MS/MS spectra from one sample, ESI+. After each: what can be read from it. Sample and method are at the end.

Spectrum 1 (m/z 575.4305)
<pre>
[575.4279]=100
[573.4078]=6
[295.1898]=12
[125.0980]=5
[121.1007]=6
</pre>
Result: Best ion formula, uncertain: C35H59O6+. A better scan would help confirm this. Confidence 0.82. RT = 569 s.
Peak formulas, by exact mass: m/z 575.4279 C35H59O6+ precursor | m/z 295.1898 C17H27O4+ | m/z 121.1007 C9H13+
Possible structures for C35H58O6 [M+H]+ (probability): Stigmasterol glucoside, CCC(C=CC(C)C1CCC2C3CC=C4CC(OC5OC(CO)C(O)C(O)C5O)CCC4(C)C3CCC12C)C(C)C, p=20% | CC(C)CCCC(C)C1CCC2C3CC=C4CC(C(CCOCCO)(CC(=O)O)C(=O)O)CCC4(C)C3CCC12C, p=3% | something else, p=77%

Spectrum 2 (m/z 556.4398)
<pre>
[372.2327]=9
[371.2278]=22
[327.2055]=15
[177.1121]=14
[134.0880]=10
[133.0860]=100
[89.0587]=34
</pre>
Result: [M+NH4]+ of C28H58O9; probably Octaethylene glycol monododecyl ether, CCCCCCCCCCCCOCCOCCOCCOCCOCCOCCOCCOCCO or a near isomer. Confidence 0.71. RT = 456 s.
Peak formulas, by exact mass: m/z 371.2278 C16H35O9+ | m/z 177.1121 C8H17O4+ | m/z 133.0860 C6H13O3+ | m/z 89.0587 C4H9O2+
Possible structures for C28H58O9 [M+NH4]+ (probability): Octaethylene glycol monododecyl ether, CCCCCCCCCCCCOCCOCCOCCOCCOCCOCCOCCOCCO, p=71% | something else, p=29%

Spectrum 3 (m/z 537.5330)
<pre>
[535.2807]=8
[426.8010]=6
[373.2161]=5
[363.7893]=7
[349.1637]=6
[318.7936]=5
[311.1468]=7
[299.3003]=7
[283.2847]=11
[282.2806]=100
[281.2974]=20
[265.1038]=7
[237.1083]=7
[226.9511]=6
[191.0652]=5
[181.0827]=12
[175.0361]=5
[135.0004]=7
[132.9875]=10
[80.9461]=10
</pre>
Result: Best ion formula, uncertain: C34H69N2O2+. A better scan would help confirm this. RT = 708 s

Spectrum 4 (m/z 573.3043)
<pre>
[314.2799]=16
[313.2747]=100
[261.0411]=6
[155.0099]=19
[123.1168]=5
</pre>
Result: Likely the lipid LPI 16:0 (C25H49O12P, [M+H]+). Confidence 0.89. RT = 404 s.
Peak formulas, by exact mass: m/z 313.2747 C19H37O3+ | m/z 155.0099 C3H8O5P+ | m/z 123.1168 C9H15+

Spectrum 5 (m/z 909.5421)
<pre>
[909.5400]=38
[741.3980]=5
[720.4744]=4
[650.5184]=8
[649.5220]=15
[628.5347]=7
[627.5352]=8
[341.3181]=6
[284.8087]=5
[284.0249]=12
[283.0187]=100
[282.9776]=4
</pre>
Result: A weak lead: PI 38:4, C47H83O13P, [M+Na]+. Confidence 0.53. RT = 582 s.
Peak formulas, by exact mass: m/z 909.5400 C47H83NaO13P+ precursor | m/z 741.3980 C38H62O12P+ | m/z 649.5220 C36H73O9+ | m/z 627.5352 C41H71O4+ | m/z 283.0187 C6H13NaO9P+

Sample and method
Organism: Homo sapiens
Mass spectrometer: maXis
Material: blood plasma
Project: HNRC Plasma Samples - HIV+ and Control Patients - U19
